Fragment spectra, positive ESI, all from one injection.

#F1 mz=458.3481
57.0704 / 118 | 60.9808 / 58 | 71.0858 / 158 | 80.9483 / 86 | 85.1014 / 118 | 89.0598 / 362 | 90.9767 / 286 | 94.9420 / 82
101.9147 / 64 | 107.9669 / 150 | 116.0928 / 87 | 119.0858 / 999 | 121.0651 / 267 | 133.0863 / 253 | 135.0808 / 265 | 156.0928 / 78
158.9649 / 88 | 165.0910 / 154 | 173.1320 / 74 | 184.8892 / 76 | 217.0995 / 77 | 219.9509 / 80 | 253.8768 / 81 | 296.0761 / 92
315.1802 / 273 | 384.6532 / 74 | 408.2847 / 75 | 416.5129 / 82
Ion C25H48NO6+, likely [M+NH4]+ of C25H44O6; structure open. Confidence 0.89. Eluted at 6.9 min.
Annotated peaks: 57.0704 C4H9+ | 71.0858 C5H11+ | 85.1014 C6H13+ | 119.0858 C9H11+ | 121.0651 C8H9O+ | 135.0808 C9H11O+ | 165.0910 C10H13O2+ | 173.1320 C13H17+ | 315.1802 C16H27O6+
Chance of each structure for C25H44O6 [M+NH4]+: 0.18 CCCCCCC(C)(C)c1ccc(OCCOCCOCCOCCOCCO)cc1 | 0.12 CCCCCCCCCc1ccc(OCCOCCOCCOCCOCCO)cc1 | 0.70 other

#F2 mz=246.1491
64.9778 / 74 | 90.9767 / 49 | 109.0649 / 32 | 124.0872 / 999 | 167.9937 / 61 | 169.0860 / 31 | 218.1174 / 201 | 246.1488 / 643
Mass differences fit C2H4 to 218.1174. Low-mass fragments fit 124.0872 C6H10N3+. Formula: undetermined. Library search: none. Eluted at 6.5 min.

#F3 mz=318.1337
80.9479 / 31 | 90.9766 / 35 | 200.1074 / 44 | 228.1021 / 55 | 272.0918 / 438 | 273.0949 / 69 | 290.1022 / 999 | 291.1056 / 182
Ion C17H20NO5+, likely [M+H]+ of C17H19NO5; structure open. Confidence 0.87. Eluted at 4.8 min.
Annotated peaks: 200.1074 C13H14NO+ | 228.1021 C14H14NO2+ | 272.0918 C15H14NO4+ | 290.1022 C15H16NO5+

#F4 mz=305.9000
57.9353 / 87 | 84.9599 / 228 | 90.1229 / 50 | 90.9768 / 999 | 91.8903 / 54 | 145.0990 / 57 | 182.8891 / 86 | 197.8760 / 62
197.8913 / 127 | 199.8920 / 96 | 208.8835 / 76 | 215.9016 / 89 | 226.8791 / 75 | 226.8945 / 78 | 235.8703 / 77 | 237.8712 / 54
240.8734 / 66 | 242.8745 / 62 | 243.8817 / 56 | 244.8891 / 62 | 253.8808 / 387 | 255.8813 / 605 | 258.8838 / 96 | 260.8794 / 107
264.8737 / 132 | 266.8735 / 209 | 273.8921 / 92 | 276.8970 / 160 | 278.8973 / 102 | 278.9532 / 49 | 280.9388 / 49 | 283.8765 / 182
Reads as inorganic or metal-containing ion. Confidence 0.80. Eluted at 9.7 min.

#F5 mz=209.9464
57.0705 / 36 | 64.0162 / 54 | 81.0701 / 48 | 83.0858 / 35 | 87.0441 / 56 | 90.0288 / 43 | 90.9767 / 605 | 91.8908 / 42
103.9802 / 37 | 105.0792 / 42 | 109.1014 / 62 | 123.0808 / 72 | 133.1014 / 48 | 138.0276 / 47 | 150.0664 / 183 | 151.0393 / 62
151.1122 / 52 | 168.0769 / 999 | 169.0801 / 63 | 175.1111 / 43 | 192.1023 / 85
Formula: undetermined. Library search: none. Eluted at 6.9 min.

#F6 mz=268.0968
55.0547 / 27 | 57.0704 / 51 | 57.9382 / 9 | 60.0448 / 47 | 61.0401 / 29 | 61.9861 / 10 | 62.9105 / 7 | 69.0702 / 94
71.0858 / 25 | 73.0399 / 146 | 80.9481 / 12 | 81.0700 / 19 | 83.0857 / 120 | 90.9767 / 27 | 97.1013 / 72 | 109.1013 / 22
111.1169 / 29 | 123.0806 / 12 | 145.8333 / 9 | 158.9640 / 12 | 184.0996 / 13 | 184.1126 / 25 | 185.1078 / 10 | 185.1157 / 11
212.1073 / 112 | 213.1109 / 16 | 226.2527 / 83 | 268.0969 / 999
Best ion formula, uncertain: C16H14NO3+. This spectrum alone may not be enough to confirm it. Eluted at 5.5 min.

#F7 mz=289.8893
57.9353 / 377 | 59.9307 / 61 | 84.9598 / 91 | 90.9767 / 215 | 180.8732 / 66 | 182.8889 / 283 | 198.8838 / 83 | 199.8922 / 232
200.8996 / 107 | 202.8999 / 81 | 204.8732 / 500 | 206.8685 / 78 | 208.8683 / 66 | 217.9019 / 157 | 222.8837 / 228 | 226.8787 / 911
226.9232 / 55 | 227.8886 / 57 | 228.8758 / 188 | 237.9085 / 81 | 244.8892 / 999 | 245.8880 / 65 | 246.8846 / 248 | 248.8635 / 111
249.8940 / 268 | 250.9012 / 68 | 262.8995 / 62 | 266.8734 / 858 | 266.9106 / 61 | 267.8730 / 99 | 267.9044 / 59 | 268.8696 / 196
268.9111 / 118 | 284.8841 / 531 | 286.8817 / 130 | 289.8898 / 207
Reads as inorganic or metal-containing ion. Confidence 0.80. Eluted at 9.7 min.

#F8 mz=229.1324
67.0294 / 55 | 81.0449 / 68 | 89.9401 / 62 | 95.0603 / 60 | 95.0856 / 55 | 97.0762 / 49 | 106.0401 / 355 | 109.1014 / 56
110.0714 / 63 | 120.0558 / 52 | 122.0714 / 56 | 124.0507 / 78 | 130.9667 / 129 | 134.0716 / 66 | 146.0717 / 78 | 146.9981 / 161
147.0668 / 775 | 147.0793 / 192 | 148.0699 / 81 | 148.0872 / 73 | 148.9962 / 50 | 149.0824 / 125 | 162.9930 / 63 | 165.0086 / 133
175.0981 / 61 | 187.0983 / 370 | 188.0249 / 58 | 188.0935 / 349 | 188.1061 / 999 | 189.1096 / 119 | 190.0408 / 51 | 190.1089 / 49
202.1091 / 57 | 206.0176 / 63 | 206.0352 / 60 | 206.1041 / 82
Low-mass fragments fit 109.1014 C8H13+, 95.0856 C7H11+, 95.0603 C5H7N2+, 81.0449 C4H5N2+, 67.0294 C3H3N2+. Formula: undetermined. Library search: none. Eluted at 9.2 min.

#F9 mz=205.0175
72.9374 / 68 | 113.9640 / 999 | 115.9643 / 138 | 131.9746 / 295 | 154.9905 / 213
Reads as inorganic or metal-containing ion. Confidence 0.80. Eluted at 9.7 min.

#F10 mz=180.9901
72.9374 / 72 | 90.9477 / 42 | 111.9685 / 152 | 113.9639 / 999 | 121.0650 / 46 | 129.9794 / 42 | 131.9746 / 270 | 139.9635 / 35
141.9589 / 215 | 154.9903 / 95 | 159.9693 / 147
Reads as inorganic or metal-containing ion. Confidence 0.80. Eluted at 11.2 min.

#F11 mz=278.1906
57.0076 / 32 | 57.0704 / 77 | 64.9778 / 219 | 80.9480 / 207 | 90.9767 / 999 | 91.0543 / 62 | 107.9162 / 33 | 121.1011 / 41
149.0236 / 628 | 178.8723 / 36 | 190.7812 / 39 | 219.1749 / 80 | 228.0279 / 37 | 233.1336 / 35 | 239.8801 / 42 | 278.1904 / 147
Best ion formula, uncertain: C20H24N+. This spectrum alone may not be enough to confirm it. Some main peaks are unassigned, so the spectrum may be mixed. Eluted at 6.9 min.

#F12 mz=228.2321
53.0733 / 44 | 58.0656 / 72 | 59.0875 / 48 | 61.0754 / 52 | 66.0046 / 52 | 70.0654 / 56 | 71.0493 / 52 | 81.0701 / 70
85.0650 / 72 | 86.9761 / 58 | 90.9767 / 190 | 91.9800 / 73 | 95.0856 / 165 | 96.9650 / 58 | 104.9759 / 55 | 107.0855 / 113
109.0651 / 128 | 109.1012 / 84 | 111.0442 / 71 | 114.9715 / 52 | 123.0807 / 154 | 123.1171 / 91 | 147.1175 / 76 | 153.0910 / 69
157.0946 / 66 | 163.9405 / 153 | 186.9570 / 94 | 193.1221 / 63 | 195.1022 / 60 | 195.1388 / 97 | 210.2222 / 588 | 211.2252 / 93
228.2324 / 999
Best ion formula, uncertain: C14H30NO+. Eluted at 4.4 min.

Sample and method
MS platform: Q Exactive
Run details: run type: pooled QC
Study: Nicotine Feeding Response Metabolomics
